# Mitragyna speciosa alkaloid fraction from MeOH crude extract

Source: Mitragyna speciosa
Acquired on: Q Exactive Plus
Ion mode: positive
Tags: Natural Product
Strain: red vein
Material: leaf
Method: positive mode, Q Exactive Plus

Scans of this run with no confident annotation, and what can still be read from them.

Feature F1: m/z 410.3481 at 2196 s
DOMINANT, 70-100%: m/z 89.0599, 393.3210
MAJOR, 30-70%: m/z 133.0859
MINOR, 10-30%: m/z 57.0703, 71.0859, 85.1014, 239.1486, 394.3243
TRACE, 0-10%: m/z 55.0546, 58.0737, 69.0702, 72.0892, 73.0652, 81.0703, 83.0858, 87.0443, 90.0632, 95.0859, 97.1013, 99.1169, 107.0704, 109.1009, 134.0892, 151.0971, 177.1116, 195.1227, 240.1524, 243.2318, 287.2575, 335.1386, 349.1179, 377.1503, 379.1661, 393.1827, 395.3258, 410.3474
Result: [M+NH4]+ of C21H44O6; a weak lead is 2-[2-[2-[2-(2-undecoxyethoxy)ethoxy]ethoxy]ethoxy]ethanol, CCCCCCCCCCCOCCOCCOCCOCCOCCO or something close to it. (p = 0.55).
Ranked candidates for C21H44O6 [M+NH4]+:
  2-[2-[2-[2-(2-undecoxyethoxy)ethoxy]ethoxy]ethoxy]ethanol, CCCCCCCCCCCOCCOCCOCCOCCOCCO 0.55
  CC(C)CCCCCCCCOCCOCCOCCOCCOCCO 0.06
  CCCCCCCC(C)CCOCCOCCOCCOCCOCCO 0.05
  CCC(C)CCCCCCCOCCOCCOCCOCCOCCO 0.05
  none of these 0.29
Fragment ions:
  410.3474 C21H48NO6+ (precursor)
  393.3210 C21H45O6+
  239.1486 C10H23O6+
  107.0704 C4H11O3+
  85.1014 C6H13+
  73.0652 C4H9O+
  71.0859 C5H11+
  57.0703 C4H9+

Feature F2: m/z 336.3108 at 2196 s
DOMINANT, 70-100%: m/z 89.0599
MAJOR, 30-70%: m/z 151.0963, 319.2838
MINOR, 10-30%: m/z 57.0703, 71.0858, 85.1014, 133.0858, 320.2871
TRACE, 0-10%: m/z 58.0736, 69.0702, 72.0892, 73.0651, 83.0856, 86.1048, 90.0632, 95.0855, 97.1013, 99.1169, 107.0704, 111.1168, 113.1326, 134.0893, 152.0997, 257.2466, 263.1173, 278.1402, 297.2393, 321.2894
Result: [M+NH4]+ of C18H38O4; a weak lead is Triethylene Glycol Monododecyl Ether, CCCCCCCCCCCCOCCOCCOCCO or something close to it. (p = 0.52).
Ranked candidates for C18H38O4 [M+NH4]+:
  Triethylene Glycol Monododecyl Ether, CCCCCCCCCCCCOCCOCCOCCO 0.52
  2-[2-[2-(10-methylundecoxy)ethoxy]ethoxy]ethanol, CC(C)CCCCCCCCCOCCOCCOCCO 0.03
  none of these 0.45
Fragment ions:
  319.2838 C18H39O4+
  151.0963 C6H15O4+
  107.0704 C4H11O3+
  85.1014 C6H13+
  71.0858 C5H11+
  57.0703 C4H9+

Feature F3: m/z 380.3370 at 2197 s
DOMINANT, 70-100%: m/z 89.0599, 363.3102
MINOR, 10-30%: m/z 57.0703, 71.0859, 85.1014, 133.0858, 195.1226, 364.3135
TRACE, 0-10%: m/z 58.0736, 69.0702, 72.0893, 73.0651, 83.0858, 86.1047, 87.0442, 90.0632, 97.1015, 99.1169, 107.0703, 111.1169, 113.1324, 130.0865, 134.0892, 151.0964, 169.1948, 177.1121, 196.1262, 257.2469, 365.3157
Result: [M+NH4]+ of C20H42O5; a weak lead is 3,6,9,12-Tetraoxatetracosan-1-ol, CCCCCCCCCCCCOCCOCCOCCOCCO or something close to it. (p = 0.51).
Ranked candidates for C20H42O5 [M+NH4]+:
  3,6,9,12-Tetraoxatetracosan-1-ol, CCCCCCCCCCCCOCCOCCOCCOCCO 0.51
  2-[2-[2-[2-(9-methylundecoxy)ethoxy]ethoxy]ethoxy]ethanol, CCC(C)CCCCCCCCOCCOCCOCCOCCO 0.03
  2-[2-[2-[2-(10-methylundecoxy)ethoxy]ethoxy]ethoxy]ethanol, CC(C)CCCCCCCCCOCCOCCOCCOCCO 0.03
  none of these 0.43
Fragment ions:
  363.3102 C20H43O5+
  195.1226 C8H19O5+
  107.0703 C4H11O3+
  85.1014 C6H13+
  71.0859 C5H11+
  57.0703 C4H9+

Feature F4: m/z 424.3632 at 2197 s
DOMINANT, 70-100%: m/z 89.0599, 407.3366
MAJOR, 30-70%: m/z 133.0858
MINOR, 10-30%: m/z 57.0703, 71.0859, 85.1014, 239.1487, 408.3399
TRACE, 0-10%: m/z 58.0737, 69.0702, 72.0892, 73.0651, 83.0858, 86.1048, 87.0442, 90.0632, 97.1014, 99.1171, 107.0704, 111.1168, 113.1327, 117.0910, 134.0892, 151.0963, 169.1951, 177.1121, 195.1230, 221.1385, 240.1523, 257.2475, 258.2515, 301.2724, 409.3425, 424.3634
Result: Likely Laureth-5, CCCCCCCCCCCCOCCOCCOCCOCCOCCO or a close isomer (C22H46O6, [M+NH4]+). (p = 0.86).
Ranked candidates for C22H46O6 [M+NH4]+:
  Laureth-5, CCCCCCCCCCCCOCCOCCOCCOCCOCCO 0.45
  none of these 0.55
Fragment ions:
  424.3634 C22H50NO6+ (precursor)
  407.3366 C22H47O6+
  239.1487 C10H23O6+
  85.1014 C6H13+
  73.0651 C4H9O+
  71.0859 C5H11+
  57.0703 C4H9+

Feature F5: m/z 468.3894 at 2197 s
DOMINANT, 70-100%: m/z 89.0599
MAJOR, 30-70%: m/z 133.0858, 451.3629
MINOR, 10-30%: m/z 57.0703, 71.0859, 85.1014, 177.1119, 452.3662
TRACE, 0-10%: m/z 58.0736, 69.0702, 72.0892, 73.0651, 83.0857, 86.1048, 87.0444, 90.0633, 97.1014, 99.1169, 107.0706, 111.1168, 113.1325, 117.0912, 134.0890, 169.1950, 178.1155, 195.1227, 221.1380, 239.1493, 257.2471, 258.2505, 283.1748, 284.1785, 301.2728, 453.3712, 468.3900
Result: [M+NH4]+ of C24H50O7; a weak lead is Hexaethylene glycol monododecyl ether, CCCCCCCCCCCCOCCOCCOCCOCCOCCOCCO or something close to it. (p = 0.53).
Ranked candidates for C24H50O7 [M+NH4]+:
  Hexaethylene glycol monododecyl ether, CCCCCCCCCCCCOCCOCCOCCOCCOCCOCCO 0.34
  none of these 0.66
Fragment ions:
  468.3900 C24H54NO7+ (precursor)
  451.3629 C24H51O7+
  283.1748 C12H27O7+
  257.2471 C16H33O2+
  85.1014 C6H13+
  73.0651 C4H9O+
  71.0859 C5H11+
  57.0703 C4H9+

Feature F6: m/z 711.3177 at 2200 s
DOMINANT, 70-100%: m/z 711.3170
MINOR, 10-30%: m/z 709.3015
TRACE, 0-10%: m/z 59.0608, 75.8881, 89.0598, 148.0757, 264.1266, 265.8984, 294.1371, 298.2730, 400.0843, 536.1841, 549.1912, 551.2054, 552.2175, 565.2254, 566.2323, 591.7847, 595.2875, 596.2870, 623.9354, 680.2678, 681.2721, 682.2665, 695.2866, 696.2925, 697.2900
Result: Low-mass fragments fit 89.0598 C4H9O2+, 59.0608 C2H7N2+.

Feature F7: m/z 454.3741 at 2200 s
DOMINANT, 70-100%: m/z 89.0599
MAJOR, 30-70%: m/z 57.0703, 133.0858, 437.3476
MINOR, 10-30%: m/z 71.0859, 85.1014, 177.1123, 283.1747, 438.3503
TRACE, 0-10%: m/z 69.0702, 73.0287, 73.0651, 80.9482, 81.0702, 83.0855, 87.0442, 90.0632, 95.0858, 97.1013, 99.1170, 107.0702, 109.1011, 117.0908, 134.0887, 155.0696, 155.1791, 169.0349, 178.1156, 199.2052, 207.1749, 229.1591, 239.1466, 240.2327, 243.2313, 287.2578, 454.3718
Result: [M+NH4]+ of C23H48O7; a weak lead is CCCCCCCCCCCOCCOCCOCCOCCOCCOCCO or something close to it. (p = 0.65).
Ranked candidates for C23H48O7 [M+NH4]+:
  CCCCCCCCCCCOCCOCCOCCOCCOCCOCCO 0.65
  none of these 0.35
Fragment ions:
  454.3718 C23H52NO7+ (precursor)
  437.3476 C23H49O7+
  283.1747 C12H27O7+
  177.1123 C8H17O4+
  133.0858 C6H13O3+
  89.0599 C4H9O2+
  87.0442 C4H7O2+
  85.1014 C6H13+
  73.0651 C4H9O+
  71.0859 C5H11+
  57.0703 C4H9+

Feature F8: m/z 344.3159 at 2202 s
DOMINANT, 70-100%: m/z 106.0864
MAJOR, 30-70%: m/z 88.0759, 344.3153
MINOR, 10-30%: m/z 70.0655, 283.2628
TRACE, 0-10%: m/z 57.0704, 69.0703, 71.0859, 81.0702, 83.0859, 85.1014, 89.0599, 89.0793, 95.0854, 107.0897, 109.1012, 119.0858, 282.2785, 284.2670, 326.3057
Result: Likely N,N-bis(2-hydroxyethyl)hexadecanamide, CCCCCCCCCCCCCCCC(=O)N(CCO)CCO or a close isomer (C20H41NO3, [M+H]+). (p = 0.78).
Ranked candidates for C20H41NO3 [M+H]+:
  N,N-bis(2-hydroxyethyl)hexadecanamide, CCCCCCCCCCCCCCCC(=O)N(CCO)CCO 0.78
  none of these 0.22
Fragment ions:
  344.3153 C20H42NO3+ (precursor)
  283.2628 C18H35O2+
  106.0864 C4H12NO2+
  88.0759 C4H10NO+
  70.0655 C4H8N+

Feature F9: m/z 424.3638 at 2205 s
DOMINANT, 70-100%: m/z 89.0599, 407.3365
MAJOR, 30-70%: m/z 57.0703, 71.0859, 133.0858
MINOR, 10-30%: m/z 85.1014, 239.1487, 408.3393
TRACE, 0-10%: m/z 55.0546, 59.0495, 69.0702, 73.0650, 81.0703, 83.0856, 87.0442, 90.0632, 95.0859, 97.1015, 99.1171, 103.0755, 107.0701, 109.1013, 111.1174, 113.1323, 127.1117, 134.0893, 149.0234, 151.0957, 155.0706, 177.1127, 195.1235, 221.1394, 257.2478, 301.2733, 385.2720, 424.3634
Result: Likely Laureth-5, CCCCCCCCCCCCOCCOCCOCCOCCOCCO or a close isomer (C22H46O6, [M+NH4]+). (p = 0.84).
Ranked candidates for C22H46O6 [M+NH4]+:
  Laureth-5, CCCCCCCCCCCCOCCOCCOCCOCCOCCO 0.44
  none of these 0.56
Fragment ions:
  424.3634 C22H50NO6+ (precursor)
  407.3365 C22H47O6+
  239.1487 C10H23O6+
  127.1117 C8H15O+
  109.1013 C8H13+
  97.1015 C7H13+
  95.0859 C7H11+
  85.1014 C6H13+
  71.0859 C5H11+
  69.0702 C5H9+
  57.0703 C4H9+

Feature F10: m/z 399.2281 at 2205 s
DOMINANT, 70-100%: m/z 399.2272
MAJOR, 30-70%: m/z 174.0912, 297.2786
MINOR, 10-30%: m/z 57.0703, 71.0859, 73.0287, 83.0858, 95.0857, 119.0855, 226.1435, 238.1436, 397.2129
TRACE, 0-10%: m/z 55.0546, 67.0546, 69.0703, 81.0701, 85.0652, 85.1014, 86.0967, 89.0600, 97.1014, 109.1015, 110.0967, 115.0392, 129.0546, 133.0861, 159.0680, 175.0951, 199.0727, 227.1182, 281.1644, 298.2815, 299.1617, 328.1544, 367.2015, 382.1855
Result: Likely Mitragynine, CCC1CN2CCc3c([nH]c4cccc(OC)c34)C2CC1C(=COC)C(=O)OC or a close isomer (C23H30N2O4, [M+H]+). (p = 0.88).
Ranked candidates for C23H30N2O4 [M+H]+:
  Mitragynine, CCC1CN2CCc3c([nH]c4cccc(OC)c34)C2CC1C(=COC)C(=O)OC 0.12
  none of these 0.88
Fragment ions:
  399.2272 C23H31N2O4+ (precursor)
  367.2015 C22H27N2O3+
  328.1544 C19H22NO4+
  281.1644 C18H21N2O+
  238.1436 C13H20NO3+
  227.1182 C14H15N2O+
  226.1435 C12H20NO3+
  174.0912 C11H12NO+
  129.0546 C6H9O3+
  119.0855 C9H11+
  115.0392 C5H7O3+
  110.0967 C7H12N+
  109.1015 C8H13+
  97.1014 C7H13+
  95.0857 C7H11+
  86.0967 C5H12N+
  85.1014 C6H13+
  85.0652 C5H9O+
  83.0858 C6H11+
  81.0701 C6H9+
  73.0287 C3H5O2+
  71.0859 C5H11+
  69.0703 C5H9+
  67.0546 C5H7+
  57.0703 C4H9+
  55.0546 C4H7+

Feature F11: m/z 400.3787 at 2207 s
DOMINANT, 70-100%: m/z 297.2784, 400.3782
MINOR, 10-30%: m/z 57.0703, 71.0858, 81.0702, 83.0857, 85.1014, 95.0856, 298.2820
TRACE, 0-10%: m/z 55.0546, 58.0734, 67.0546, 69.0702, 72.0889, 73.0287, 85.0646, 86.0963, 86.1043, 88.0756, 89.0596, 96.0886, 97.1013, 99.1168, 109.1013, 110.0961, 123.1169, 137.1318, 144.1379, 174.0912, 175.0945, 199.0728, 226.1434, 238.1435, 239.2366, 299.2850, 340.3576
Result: Likely formula C24H50NO3 ([M]+, ion C24H50NO3+). (p = 0.85).
Fragment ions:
  400.3782 C24H50NO3+ (precursor)
  297.2784 C19H37O2+
  123.1169 C9H15+
  109.1013 C8H13+
  97.1013 C7H13+
  95.0856 C7H11+
  85.1014 C6H13+
  83.0857 C6H11+
  81.0702 C6H9+
  71.0858 C5H11+
  69.0702 C5H9+
  67.0546 C5H7+
  57.0703 C4H9+

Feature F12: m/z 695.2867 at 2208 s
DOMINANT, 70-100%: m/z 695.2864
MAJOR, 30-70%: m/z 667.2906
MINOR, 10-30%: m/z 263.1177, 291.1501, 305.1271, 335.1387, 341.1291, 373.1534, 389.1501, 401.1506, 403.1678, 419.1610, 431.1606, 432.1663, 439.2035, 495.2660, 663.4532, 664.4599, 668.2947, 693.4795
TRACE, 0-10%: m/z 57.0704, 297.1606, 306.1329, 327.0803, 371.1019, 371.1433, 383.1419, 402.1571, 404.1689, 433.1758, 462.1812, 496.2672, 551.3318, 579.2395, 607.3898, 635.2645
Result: Mass differences fit CO to 667.2906, C2H4O2 to 635.2645. Low-mass fragments fit 57.0704 C4H9+.

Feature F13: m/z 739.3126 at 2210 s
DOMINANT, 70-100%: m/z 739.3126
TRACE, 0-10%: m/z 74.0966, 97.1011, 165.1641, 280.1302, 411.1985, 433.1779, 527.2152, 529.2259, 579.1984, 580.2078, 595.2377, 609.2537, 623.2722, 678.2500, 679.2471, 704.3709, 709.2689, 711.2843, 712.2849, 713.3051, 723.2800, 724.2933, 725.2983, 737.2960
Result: Mass differences fit C2H4 to 711.2843. Low-mass fragments fit 165.1641 C12H21+, 97.1011 C7H13+, 74.0966 C4H12N+.

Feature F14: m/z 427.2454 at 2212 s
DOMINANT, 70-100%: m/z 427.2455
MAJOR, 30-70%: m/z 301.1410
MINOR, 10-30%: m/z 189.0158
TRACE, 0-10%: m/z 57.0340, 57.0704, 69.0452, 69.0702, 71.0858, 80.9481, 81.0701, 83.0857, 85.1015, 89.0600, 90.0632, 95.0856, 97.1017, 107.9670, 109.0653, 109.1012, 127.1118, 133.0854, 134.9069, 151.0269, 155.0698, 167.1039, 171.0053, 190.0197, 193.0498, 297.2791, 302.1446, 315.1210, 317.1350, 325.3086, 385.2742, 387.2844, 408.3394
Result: Likely formula C24H36O5 ([M+Na]+, ion C24H36NaO5+). (p = 0.73).
Ranked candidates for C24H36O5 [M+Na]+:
  2-O-octanoyl 1-O-octyl benzene-1,2-dicarboxylate, CCCCCCCCOC(=O)c1ccccc1C(=O)OC(=O)CCCCCCC 0.38
  none of these 0.62
Fragment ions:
  427.2455 C24H36NaO5+ (precursor)
  317.1350 C16H22NaO5+
  315.1210 C16H20NaO5+
  301.1410 C16H22NaO4+
  189.0158 C8H6NaO4+
  155.0698 C8H11O3+
  127.1118 C8H15O+
  109.1012 C8H13+
  97.1017 C7H13+
  95.0856 C7H11+
  85.1015 C6H13+
  83.0857 C6H11+
  81.0701 C6H9+
  71.0858 C5H11+
  69.0702 C5H9+
  57.0704 C4H9+
  57.0340 C3H5O+

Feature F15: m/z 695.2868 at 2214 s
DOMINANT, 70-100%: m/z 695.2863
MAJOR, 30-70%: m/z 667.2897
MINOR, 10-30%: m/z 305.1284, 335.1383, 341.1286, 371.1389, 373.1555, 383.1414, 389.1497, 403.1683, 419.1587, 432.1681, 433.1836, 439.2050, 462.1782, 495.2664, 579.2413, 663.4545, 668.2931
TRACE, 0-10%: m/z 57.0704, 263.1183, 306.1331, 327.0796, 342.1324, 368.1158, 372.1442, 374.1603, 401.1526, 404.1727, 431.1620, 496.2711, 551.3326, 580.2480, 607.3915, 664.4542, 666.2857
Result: Mass differences fit CO to 667.2897. Low-mass fragments fit 57.0704 C4H9+.
